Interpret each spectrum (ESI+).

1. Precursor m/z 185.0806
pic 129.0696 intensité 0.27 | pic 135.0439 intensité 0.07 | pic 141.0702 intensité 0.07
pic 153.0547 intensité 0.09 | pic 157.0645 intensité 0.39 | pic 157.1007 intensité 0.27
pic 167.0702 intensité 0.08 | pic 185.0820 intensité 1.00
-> Ion formula probably C9H13O4+. Eluted at 282 s.

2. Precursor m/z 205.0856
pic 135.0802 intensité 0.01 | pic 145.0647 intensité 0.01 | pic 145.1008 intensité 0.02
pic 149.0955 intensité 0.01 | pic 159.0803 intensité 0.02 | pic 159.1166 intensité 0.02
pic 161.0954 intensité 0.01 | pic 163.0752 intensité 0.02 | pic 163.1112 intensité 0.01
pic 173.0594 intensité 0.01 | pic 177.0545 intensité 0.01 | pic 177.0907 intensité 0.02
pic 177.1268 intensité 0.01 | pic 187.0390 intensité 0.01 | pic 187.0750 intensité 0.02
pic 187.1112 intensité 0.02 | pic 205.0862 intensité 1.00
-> Composition C12H13O3+; not identified further. Estimated probability 0.98. Eluted at 330 s.
Peak formulas, by exact mass: m/z 205.0862 C12H13O3+ precursor | m/z 187.0750 C12H11O2+ (H2O lost) | m/z 177.0907 C11H13O2+ (CO lost) | m/z 177.0545 C10H9O3+ (C2H4 lost) | m/z 173.0594 C11H9O2+ (CH4O lost) | m/z 163.0752 C10H11O2+ (C2H2O lost) | m/z 161.0954 C11H13O+ (CO2 lost) | m/z 159.0803 C11H11O+ (CH2O2 lost) | m/z 149.0955 C10H13O+ (C2O2 lost) | m/z 145.0647 C10H9O+ (C2H4O2 lost) | m/z 135.0802 C9H11O+ (C3H2O2 lost)

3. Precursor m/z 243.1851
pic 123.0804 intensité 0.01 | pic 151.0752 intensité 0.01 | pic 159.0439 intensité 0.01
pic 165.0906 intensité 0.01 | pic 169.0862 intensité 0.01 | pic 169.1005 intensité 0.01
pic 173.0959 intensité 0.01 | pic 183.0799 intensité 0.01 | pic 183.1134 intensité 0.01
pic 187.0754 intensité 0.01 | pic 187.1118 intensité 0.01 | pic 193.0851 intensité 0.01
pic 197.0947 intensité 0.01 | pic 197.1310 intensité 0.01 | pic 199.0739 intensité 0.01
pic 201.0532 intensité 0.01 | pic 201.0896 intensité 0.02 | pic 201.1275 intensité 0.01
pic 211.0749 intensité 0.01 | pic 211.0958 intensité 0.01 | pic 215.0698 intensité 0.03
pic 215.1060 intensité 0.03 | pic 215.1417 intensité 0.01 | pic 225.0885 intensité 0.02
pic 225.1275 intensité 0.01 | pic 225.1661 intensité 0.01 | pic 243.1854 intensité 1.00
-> Fragments with one fitting formula: 169.1005 C13H13+. Formula: undetermined. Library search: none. Eluted at 337 s.

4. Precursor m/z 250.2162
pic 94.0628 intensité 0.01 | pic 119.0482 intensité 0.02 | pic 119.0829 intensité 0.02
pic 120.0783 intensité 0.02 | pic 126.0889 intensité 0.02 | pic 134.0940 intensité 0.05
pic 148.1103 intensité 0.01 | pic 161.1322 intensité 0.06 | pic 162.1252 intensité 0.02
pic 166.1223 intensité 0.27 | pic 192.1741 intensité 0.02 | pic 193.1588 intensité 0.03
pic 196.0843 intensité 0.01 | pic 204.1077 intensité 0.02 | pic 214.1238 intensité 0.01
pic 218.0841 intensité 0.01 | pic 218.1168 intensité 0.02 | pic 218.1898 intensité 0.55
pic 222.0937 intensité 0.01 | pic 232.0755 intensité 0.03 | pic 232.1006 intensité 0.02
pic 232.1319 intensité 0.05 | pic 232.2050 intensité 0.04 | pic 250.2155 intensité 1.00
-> C16H28NO+; most likely C16H27NO as [M+H]+. No structure assigned. Estimated probability 0.81. Eluted at 379 s.
Peak formulas, by exact mass: m/z 250.2155 C16H28NO+ precursor | m/z 232.2050 C16H26N+ (H2O lost) | m/z 218.1898 C15H24N+ (CH4O lost) | m/z 193.1588 C13H21O+ (C3H7N lost) | m/z 166.1223 C10H16NO+ (C6H12 lost) | m/z 161.1322 C12H17+ (C4H11NO lost) | m/z 119.0482 C8H7O+

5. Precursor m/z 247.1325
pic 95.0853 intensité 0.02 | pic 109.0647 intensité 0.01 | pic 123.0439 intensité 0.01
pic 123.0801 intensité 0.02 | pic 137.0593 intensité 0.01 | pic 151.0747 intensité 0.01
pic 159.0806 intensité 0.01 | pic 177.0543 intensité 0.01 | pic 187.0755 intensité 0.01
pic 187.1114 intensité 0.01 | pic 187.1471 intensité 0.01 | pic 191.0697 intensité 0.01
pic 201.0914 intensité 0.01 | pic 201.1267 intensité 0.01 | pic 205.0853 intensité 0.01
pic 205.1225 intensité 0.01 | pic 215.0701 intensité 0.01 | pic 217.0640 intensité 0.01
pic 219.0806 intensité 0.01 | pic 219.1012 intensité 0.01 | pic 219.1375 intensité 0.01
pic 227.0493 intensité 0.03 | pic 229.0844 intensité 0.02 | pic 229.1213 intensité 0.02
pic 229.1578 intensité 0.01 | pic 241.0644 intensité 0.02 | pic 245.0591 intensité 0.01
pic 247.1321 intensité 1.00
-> Composition C15H19O3+; not identified further. Estimated probability 0.99. Eluted at 403 s.
Peak formulas, by exact mass: m/z 247.1321 C15H19O3+ precursor | m/z 229.1213 C15H17O2+ (H2O lost) | m/z 219.1375 C14H19O2+ (CO lost) | m/z 219.1012 C13H15O3+ (C2H4 lost) | m/z 205.1225 C13H17O2+ (C2H2O lost) | m/z 205.0853 C12H13O3+ (C3H6 lost) | m/z 201.1267 C14H17O+ (CH2O2 lost) | m/z 201.0914 C13H13O2+ (C2H6O lost) | m/z 191.0697 C11H11O3+ (C4H8 lost) | m/z 187.1114 C13H15O+ (C2H4O2 lost) | m/z 187.0755 C12H11O2+ (C3H8O lost) | m/z 177.0543 C10H9O3+ (C5H10 lost) | m/z 159.0806 C11H11O+ (C4H8O2 lost) | m/z 151.0747 C9H11O2+ (C6H8O lost) | m/z 137.0593 C8H9O2+ | m/z 123.0801 C8H11O+ | m/z 123.0439 C7H7O2+ | m/z 109.0647 C7H9O+ | m/z 95.0853 C7H11+

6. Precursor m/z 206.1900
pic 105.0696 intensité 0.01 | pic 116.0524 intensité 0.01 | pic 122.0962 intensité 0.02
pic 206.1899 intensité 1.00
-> C14H24N+; most likely C14H23N as [M+H]+. No structure assigned. Estimated probability 0.86. Eluted at 408 s.
Peak formulas, by exact mass: m/z 206.1899 C14H24N+ precursor | m/z 122.0962 C8H12N+ (C6H12 lost) | m/z 105.0696 C8H9+

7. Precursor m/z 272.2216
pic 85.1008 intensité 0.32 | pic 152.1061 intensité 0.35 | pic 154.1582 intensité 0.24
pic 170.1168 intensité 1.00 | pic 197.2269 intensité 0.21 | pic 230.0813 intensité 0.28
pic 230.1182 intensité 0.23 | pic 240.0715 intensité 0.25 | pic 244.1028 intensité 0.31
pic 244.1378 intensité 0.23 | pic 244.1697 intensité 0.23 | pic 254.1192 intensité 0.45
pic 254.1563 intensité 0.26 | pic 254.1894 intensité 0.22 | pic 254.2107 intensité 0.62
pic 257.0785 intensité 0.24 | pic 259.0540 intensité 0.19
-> Composition C15H30NO3+; not identified further. Eluted at 424 s.

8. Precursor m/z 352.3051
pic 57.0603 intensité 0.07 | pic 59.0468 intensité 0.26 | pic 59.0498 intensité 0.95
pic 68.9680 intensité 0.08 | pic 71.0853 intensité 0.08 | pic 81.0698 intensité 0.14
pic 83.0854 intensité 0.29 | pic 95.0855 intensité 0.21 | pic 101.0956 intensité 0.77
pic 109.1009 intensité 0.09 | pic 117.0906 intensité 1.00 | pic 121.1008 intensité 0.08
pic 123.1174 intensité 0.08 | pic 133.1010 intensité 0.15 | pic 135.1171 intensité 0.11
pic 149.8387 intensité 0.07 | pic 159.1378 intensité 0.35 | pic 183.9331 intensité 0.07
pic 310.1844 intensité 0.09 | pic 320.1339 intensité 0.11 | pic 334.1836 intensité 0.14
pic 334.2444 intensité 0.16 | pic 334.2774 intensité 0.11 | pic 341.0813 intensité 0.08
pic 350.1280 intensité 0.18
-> Fragments with one fitting formula: 133.1010 C10H13+, 121.1008 C9H13+, 117.0906 C6H13O2+, 109.1009 C8H13+, 101.0956 C6H13O+, 95.0855 C7H11+, 83.0854 C6H11+, 81.0698 C6H9+, 71.0853 C5H11+. Formula: undetermined. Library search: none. Eluted at 580 s.

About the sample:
Source given for the study: environmental samples
MS platform: LTQ Orbitrap Elite
Study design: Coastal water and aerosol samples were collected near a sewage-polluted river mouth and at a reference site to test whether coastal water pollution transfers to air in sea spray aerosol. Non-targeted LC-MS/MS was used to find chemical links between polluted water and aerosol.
Sample: material: sea spray aerosol on filter
Title: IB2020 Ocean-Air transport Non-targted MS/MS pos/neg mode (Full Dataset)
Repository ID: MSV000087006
